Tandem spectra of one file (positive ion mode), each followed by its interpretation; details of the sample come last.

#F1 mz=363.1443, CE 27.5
70.066/47;79.055/44 = C6H7+;84.081/44;85.029/43 = C4H5O2+;86.097/46;91.055/42 = C7H7+;123.044/113 = C7H7O2+;163.039/53 = C9H7O3+;167.070/999 = C9H11O3+;271.111/104;301.145/55;316.107/45;318.108/80;345.136/184
Best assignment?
Likely formula C19H22O7 ([M+H]+, ion C19H23O7+). (p = 0.81).

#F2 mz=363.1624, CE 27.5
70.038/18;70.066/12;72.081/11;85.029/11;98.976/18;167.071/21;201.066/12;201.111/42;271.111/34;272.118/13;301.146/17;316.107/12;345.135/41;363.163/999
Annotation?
Neutral losses: C6H10O5 to 201.111. Low-mass fragments fit 85.029 C4H5O2+. No formula scored well. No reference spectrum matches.

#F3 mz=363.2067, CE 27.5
118.066/298 = C8H8N+;144.081/101 = C10H10N+;146.060/450 = C9H8NO+;170.060/39;176.144/999 = C12H18N+;188.071/292 = C11H10NO2+;363.208/204 = precursor
What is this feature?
Tentative composition C23H27N2O2+. (p = 0.83).

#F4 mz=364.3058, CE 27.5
56.050/64 = C3H6N+;67.055/55 = C5H7+;70.066/51 = C4H8N+;74.061/999 = C3H8NO+;81.071/55 = C6H9+;136.062/157;292.263/32;310.274/54 = C19H36NO2+;328.284/72;346.295/171 = C19H40NO4+;364.306/833 = precursor
Best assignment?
Tentative composition C19H42NO5+. (p = 0.83).

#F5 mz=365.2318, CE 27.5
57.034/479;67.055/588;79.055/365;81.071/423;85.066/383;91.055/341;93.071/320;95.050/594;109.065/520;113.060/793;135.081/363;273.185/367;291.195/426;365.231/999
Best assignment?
Low-mass fragments fit 135.081 C9H11O+, 113.060 C6H9O2+, 109.065 C7H9O+, 95.050 C6H7O+, 93.071 C7H9+, 91.055 C7H7+. Often a marker: 91.055 (benzyl or tropylium); isomers are possible. No formula scored well. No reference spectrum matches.

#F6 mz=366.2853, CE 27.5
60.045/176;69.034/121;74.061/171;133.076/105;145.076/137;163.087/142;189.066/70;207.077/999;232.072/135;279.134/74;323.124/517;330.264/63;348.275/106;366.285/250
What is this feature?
Tentative composition C18H40NO6+. Much of the strong signal is not assigned to this ion.

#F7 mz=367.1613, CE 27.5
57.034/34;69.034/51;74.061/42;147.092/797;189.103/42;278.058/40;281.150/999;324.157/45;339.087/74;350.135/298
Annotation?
Neutral losses: NH3 to 350.135. Candidate ion formulas, none certain: C16H23N4O6+ (55% of fragment height). If C16H23N4O6+: main product ions: 350.135 C16H20N3O6+, 281.150 C14H21N2O4+, 189.103 C11H13N2O+, 147.092 C9H11N2+, 74.061 C3H8NO+, 69.034 C4H5O+. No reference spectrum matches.

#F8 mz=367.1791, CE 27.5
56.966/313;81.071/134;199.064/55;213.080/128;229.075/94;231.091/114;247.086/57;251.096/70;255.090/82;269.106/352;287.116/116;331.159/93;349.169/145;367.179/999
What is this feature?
Reads as metal adduct ion. (p = 0.56).

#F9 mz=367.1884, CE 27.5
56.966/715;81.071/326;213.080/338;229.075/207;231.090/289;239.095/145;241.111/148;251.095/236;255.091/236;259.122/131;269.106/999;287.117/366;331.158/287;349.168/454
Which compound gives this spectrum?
Reads as metal adduct ion. (p = 0.54).

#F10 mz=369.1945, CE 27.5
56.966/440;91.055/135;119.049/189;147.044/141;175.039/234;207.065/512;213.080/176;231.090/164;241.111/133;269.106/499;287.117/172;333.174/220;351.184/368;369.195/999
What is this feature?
Reads as calcium adduct ion (CaC18H33O5+). (p = 0.58).

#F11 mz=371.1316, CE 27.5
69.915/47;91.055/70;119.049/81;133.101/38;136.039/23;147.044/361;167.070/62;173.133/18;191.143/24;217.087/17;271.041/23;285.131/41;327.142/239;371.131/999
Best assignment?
Neutral losses: CO2 to 327.142, C3H2O3 to 285.131. Low-mass fragments fit 133.101 C10H13+, 91.055 C7H7+. Often a marker: 91.055 (benzyl or tropylium); isomers are possible. Candidate ion formulas, none certain: C15H24NaO9+ (78% of fragment height). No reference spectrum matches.

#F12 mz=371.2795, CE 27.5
55.055/392 = C4H7+;67.055/764 = C5H7+;69.071/261 = C5H9+;71.086/292 = C5H11+;79.055/314 = C6H7+;81.071/999 = C6H9+;91.055/419 = C7H7+;93.070/422 = C7H9+;95.086/780 = C7H11+;105.070/252 = C8H9+;107.086/248 = C8H11+;113.096/299 = C7H13O+;147.044/644 = C9H7O2+;279.232/344 = C18H31O2+
Which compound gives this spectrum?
Likely formula C21H38O5 ([M+H]+, ion C21H39O5+). (p = 0.72).

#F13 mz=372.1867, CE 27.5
57.034/300 = C3H5O+;61.029/98 = C2H5O2+;69.034/289 = C4H5O+;73.029/616 = C3H5O2+;85.029/999 = C4H5O2+;97.029/449 = C5H5O2+;109.029/79 = C6H5O2+;115.039/317 = C5H7O3+;127.039/324 = C6H7O3+;133.050/114 = C5H9O4+;145.050/612 = C6H9O4+;163.039/152 = C9H7O3+;163.060/318 = C6H11O5+;223.117/97
Annotation?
Tentatively CCCOC1OC(COC2OCC(O)C(O)C2O)C(O)C(O)C1O or a related isomer (C14H26O10, [M+NH4]+). Class: Organooxygen compounds. (p = 0.50).
Possible structures for C14H26O10 [M+NH4]+ (probability): CCCOC1OC(COC2OCC(O)C(O)C2O)C(O)C(O)C1O 25%; CC(C)OC1OC(COC2OCC(O)C(O)C2O)C(O)C(O)C1O 4%; none of these 71%

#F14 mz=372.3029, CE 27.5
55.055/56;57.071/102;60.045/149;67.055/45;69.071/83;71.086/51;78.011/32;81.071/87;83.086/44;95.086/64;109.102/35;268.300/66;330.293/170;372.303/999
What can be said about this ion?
Neutral losses: C2H2O to 330.293. Low-mass fragments fit 109.102 C8H13+, 95.086 C7H11+. No formula scored well. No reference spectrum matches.

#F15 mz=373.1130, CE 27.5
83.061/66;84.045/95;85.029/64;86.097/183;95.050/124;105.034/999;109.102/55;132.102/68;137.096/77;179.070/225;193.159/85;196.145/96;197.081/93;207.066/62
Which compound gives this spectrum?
Low-mass fragments fit 137.096 C9H13O+, 132.102 C6H14NO2+, 109.102 C8H13+, 95.050 C6H7O+, 86.097 C5H12N+, 85.029 C4H5O2+. Often a marker: 86.097 (leucine or isoleucine immonium); isomers are possible. No formula scored well. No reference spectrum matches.

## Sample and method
Organism listed for the study: Phyllostachys edulis
Acquired on: Q Exactive
Project: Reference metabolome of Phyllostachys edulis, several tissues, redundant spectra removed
